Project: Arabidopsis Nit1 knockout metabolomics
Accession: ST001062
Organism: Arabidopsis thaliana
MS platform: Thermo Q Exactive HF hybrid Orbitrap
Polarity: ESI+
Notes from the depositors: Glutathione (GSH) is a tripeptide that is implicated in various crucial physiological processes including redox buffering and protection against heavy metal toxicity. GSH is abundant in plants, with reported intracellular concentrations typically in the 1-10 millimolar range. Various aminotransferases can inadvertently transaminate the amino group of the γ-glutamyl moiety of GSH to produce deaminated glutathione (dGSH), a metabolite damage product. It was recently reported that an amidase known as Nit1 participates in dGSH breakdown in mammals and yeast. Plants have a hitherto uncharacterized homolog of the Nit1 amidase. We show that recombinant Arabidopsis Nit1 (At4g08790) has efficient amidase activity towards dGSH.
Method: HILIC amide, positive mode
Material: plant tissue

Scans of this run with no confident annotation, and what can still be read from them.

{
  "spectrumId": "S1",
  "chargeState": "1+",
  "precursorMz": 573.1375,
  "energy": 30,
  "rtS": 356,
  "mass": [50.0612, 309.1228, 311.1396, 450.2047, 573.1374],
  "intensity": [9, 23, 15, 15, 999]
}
The ion is C26H30KO12+. Another ion of the same compound would help confirm this.

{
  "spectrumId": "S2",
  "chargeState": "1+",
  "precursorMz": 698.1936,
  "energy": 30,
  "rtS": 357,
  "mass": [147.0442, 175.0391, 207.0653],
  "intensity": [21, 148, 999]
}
Ion C30H36NO18+, likely [M+NH4]+ of C30H32O18; structure open.
Peaks: 175.0391 C10H7O3+ | 207.0653 C11H11O4+

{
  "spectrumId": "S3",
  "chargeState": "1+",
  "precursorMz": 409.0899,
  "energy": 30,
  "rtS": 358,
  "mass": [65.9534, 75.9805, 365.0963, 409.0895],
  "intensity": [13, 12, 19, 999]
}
The ion is C17H22KO9+. Another ion of the same compound would help confirm this.

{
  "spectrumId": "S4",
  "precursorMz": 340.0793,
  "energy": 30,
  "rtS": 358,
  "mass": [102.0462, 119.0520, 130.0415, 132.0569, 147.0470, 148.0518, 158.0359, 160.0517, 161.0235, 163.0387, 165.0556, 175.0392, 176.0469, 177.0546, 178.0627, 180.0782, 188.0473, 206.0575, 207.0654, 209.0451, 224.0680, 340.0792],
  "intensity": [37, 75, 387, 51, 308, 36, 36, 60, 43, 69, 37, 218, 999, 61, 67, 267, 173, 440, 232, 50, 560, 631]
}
Formula candidates: C16H13F3NO4+ (score 0.46, explains 86%).

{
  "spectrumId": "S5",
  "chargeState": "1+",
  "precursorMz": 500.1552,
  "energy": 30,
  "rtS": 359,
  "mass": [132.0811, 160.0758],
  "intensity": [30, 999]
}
Formula candidates: C25H26NO10+ (score 0.72, explains 92%).

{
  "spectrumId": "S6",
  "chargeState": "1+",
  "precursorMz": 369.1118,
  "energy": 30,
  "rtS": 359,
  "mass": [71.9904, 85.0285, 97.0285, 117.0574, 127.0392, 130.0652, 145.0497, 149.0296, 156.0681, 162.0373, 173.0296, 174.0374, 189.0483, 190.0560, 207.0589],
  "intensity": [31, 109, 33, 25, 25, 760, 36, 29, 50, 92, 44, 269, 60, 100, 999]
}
[M+H]+ of C16H20N2O6S, probably 3-Indolylmethyldesulfoglucosinolate, OCC1OC(SC(Cc2c[nH]c3ccccc23)=NO)C(O)C(O)C1O.
Chance of each structure for C16H20N2O6S [M+H]+: 3-Indolylmethyldesulfoglucosinolate, OCC1OC(SC(Cc2c[nH]c3ccccc23)=NO)C(O)C(O)C1O 78% | not listed 22%
Peaks: 85.0285 C4H5O2+ | 130.0652 C9H8N+ indolylmethyl (quinolinium) | 162.0373 C9H8NS+ | 174.0374 C10H8NS+ | 189.0483 C10H9N2S+ | 207.0589 C10H11N2OS+ (*SC(Cc1c[nH]c2ccccc12)=NO)

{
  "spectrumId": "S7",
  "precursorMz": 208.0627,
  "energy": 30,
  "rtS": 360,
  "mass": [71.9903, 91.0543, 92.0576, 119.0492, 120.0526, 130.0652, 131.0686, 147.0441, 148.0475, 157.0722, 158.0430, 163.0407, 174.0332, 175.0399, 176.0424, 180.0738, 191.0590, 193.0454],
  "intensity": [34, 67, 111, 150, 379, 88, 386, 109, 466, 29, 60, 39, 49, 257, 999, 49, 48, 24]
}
By mass alone: 130.0652 C9H8N+, 91.0543 C7H7+. The spectrum may be mixed.

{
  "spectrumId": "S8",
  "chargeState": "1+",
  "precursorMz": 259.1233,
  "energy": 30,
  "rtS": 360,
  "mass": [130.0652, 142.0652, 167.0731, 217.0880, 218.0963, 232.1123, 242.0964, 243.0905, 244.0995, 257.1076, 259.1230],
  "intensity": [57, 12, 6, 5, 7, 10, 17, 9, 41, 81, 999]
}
The ion is C18H15N2+.
Peaks: 130.0652 C9H8N+ | 142.0652 C10H8N+ | 218.0963 C16H12N+ (C2H3N lost) | 232.1123 C17H14N+ (HCN lost) | 242.0964 C18H12N+ (NH3 lost) | 244.0995 C17H12N2+• | 259.1230 C18H15N2+ precursor

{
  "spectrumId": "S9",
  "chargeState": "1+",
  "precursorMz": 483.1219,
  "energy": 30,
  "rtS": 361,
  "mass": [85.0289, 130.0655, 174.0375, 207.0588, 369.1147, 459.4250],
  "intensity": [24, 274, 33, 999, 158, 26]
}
Tentative composition C16H27N4O9S2+.
Peaks: 130.0655 C9H8N+ | 207.0588 C10H11N2OS+ | 369.1147 C13H25N2O6S2+

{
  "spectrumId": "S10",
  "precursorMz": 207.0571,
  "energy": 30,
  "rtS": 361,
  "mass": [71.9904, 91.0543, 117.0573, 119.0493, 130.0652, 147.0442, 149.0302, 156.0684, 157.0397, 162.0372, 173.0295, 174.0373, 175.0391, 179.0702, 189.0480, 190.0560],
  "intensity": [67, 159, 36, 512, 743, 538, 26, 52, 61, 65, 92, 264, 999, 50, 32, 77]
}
By mass alone: 130.0652 C9H8N+, 91.0543 C7H7+. The spectrum may be mixed.

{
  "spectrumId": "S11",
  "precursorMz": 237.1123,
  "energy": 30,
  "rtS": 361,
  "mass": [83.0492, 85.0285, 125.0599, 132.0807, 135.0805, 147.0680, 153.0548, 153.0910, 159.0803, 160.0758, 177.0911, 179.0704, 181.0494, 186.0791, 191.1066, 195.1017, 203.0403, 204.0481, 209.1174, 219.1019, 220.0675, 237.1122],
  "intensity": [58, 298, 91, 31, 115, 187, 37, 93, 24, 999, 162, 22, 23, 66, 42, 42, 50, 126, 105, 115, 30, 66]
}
Ion C13H17O4+, likely [M+H]+ of C13H16O4; structure open. Some main peaks are unassigned, so the spectrum may be mixed. The spectrum may be mixed.

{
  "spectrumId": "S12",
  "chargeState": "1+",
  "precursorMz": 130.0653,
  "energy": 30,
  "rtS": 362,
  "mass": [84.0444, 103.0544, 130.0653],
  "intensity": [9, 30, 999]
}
The ion is C9H8N+. A better scan would help confirm this.
Peaks: 103.0544 C8H7+ (HCN lost) | 130.0653 C9H8N+ precursor

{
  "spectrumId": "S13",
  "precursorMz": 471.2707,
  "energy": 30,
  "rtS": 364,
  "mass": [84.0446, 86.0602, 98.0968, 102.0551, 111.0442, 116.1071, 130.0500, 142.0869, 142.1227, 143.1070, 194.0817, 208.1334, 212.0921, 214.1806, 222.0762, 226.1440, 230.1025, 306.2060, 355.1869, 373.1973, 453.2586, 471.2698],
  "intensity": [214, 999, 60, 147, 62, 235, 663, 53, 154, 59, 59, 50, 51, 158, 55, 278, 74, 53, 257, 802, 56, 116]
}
Ion C23H39N2O8+, likely [M+H]+ of C23H38N2O8; structure open. Class: Carboxylic acids and derivatives.
Peaks: 84.0446 C4H6NO+ | 86.0602 C4H8NO+ | 98.0968 C6H12N+ | 102.0551 C4H8NO2+ | 111.0442 C6H7O2+ | 116.1071 C6H14NO+ | 130.0500 C5H8NO3+ | 142.0869 C7H12NO2+ | 142.1227 C8H16NO+ | 143.1070 C8H15O2+ | 194.0817 C10H12NO3+ | 208.1334 C12H18NO2+ | 212.0921 C10H14NO4+ | 214.1806 C12H24NO2+ | 222.0762 C11H12NO4+ | 226.1440 C12H20NO3+ | 230.1025 C10H16NO5+ | 306.2060 C18H28NO3+ | 355.1869 C17H27N2O6+ | 373.1973 C17H29N2O7+ (C6H10O lost) | 471.2698 C23H39N2O8+ precursor

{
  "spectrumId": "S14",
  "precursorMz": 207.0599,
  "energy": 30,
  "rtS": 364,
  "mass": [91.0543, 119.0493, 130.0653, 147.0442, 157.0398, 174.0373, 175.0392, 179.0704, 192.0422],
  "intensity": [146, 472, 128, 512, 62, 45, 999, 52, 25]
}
By mass alone: 130.0653 C9H8N+, 91.0543 C7H7+. The spectrum may be mixed.

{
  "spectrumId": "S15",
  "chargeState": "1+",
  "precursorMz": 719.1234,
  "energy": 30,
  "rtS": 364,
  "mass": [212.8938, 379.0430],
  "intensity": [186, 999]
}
Ion C30H32KO18+, likely [M+K]+ of C30H32O18; structure open. Another ion of the same compound would help confirm this.
Peaks: 379.0430 C15H16KO9+

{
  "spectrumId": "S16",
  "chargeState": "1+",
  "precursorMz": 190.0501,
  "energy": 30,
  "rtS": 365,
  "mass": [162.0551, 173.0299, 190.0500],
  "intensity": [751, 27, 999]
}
Tentatively Kynurenic acid, O=C(O)c1cc(=O)c2ccccc2[nH]1 (C10H7NO3, [M+H]+).
Chance of each structure for C10H7NO3 [M+H]+: Kynurenic acid, O=C(O)c1cc(=O)c2ccccc2[nH]1 52% | 8-hydroxy-2-quinolinecarboxylic acid, O=C(O)c1ccc2cccc(O)c2n1 10% | not listed 38%
Peaks: 162.0551 C9H8NO2+ (CO lost) | 190.0500 C10H8NO3+ precursor

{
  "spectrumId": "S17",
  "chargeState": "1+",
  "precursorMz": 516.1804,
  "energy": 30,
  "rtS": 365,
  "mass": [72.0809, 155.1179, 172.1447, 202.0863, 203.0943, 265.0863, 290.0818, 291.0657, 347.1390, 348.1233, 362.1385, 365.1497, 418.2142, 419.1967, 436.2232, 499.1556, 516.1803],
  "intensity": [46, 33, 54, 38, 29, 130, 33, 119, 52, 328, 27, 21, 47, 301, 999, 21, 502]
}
[M+H]+ of C25H29N3O7S; a weak lead is cadabicine sulfate, O=C1C=Cc2ccc(OS(=O)(=O)O)c(c2)Oc2ccc(cc2)C=CC(=O)NCCCNCCCCN1 or something close to it. Class: Macrolactams.
Chance of each structure for C25H29N3O7S [M+H]+: cadabicine sulfate, O=C1C=Cc2ccc(OS(=O)(=O)O)c(c2)Oc2ccc(cc2)C=CC(=O)NCCCNCCCCN1 33% | O=C1C=Cc2ccc(cc2)Oc2cc(ccc2OS(=O)(=O)O)C=CC(=O)NCCCNCCCCN1 (in silico) 5% | not listed 62%
Peaks: 72.0809 C4H10N+ | 172.1447 C8H18N3O+ | 347.1390 C21H19N2O3+ | 418.2142 C25H28N3O3+ (H2O4S lost) | 419.1967 C25H27N2O4+ (H3NO3S lost) | 436.2232 C25H30N3O4+ (SO3 lost) | 516.1803 C25H30N3O7S+ precursor

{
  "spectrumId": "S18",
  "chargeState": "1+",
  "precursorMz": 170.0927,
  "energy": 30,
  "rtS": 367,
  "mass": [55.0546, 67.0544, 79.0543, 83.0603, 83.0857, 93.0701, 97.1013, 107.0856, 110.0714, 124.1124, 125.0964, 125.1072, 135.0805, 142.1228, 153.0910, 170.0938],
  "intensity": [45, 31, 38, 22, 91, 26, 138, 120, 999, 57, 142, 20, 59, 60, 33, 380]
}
[M+H]+ of C7H11N3O2, probably Histidine methyl ester, COC(=O)C(N)Cc1c[nH]cn1. Class: Carboxylic acids and derivatives. The spectrum may be mixed.
Chance of each structure for C7H11N3O2 [M+H]+: Histidine methyl ester, COC(=O)C(N)Cc1c[nH]cn1 78% | not listed 22%
Peaks: 55.0546 C4H7+ | 83.0857 C6H11+ (CHN3O2 lost) | 110.0714 C5H8N3+ histidine immonium | 170.0938 C7H12N3O2+ precursor

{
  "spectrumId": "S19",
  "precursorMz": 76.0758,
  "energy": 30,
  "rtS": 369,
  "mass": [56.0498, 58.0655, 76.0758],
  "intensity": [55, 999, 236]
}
[M+H]+ of C3H9NO, probably N-Methylethanolamine, CNCCO. Class: Organonitrogen compounds.
Chance of each structure for C3H9NO [M+H]+: N-Methylethanolamine, CNCCO 74% | Trimethylamine N-oxide, C[N+](C)(C)[O-] 4% | not listed 22%
Peaks: 58.0655 C3H8N+ (H2O lost) | 76.0758 C3H10NO+ precursor

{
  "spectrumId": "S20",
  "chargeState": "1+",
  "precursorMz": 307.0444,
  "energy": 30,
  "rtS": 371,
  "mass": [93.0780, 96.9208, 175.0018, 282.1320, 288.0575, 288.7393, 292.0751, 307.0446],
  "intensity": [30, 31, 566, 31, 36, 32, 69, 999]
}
Tentatively Inosine, O=c1nc[nH]c2c1ncn2C1OC(CO)C(O)C1O (C10H12N4O5, [M+K]+).
Chance of each structure for C10H12N4O5 [M+K]+: Inosine, O=c1nc[nH]c2c1ncn2C1OC(CO)C(O)C1O 52% | not listed 48%
Peaks: 175.0018 C5H4KN4O+ | 307.0446 C10H12KN4O5+ precursor

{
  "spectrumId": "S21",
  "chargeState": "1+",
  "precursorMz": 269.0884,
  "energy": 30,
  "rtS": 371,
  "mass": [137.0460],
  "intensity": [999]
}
Ion C10H13N4O5+, likely [M+H]+ of C10H12N4O5; structure open.
Chance of each structure for C10H12N4O5 [M+H]+: Inosine, O=c1nc[nH]c2c1ncn2C1OC(CO)C(O)C1O 36% | Allopurinol riboside, OCC1OC(n2ncc3c(O)ncnc32)C(O)C1O 10% | not listed 54%
Peaks: 137.0460 C5H5N4O+

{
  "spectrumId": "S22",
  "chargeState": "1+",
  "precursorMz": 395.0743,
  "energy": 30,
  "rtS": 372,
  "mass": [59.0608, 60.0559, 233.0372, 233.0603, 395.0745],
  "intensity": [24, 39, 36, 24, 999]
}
The ion is C16H20KO9+. Another ion of the same compound would help confirm this.
